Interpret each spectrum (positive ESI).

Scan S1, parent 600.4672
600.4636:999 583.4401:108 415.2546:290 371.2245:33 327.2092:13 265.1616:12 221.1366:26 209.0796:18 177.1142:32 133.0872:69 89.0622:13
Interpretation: [M+NH4]+ of C30H62O10; probably Polidocanol, CCCCCCCCCCCCOCCOCCOCCOCCOCCOCCOCCOCCOCCO or a near isomer. Likely class: Organooxygen compounds. RT = 3.4 min.
Ranked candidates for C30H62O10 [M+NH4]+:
Polidocanol, CCCCCCCCCCCCOCCOCCOCCOCCOCCOCCOCCOCCOCCO, p=0.85
other, p=0.15
Peaks:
600.4636 = precursor
583.4401 = C30H63O10+ (NH3 lost)
415.2546 = C18H39O10+
371.2245 = C16H35O9+
265.1616 = C19H21O+
221.1366 = C10H21O5+
209.0796 = C11H13O4+
177.1142 = C8H17O4+
133.0872 = C6H13O3+

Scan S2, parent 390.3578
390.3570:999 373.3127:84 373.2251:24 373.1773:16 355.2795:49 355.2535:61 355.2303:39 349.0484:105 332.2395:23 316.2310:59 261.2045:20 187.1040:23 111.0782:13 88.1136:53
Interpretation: By mass alone: 88.1136 C5H14N+. Formula: undetermined. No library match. RT = 3.2 min

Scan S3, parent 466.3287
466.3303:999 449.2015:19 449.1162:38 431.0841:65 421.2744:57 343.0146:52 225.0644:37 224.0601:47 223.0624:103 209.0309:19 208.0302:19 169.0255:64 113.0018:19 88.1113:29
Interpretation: Neutral losses: C2H7N to 421.2744. By mass alone: 88.1113 C5H14N+. Formula: undetermined. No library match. RT = 3.2 min

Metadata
Sample: material: lipid standards; run type: standard; method: positive mode
Dataset: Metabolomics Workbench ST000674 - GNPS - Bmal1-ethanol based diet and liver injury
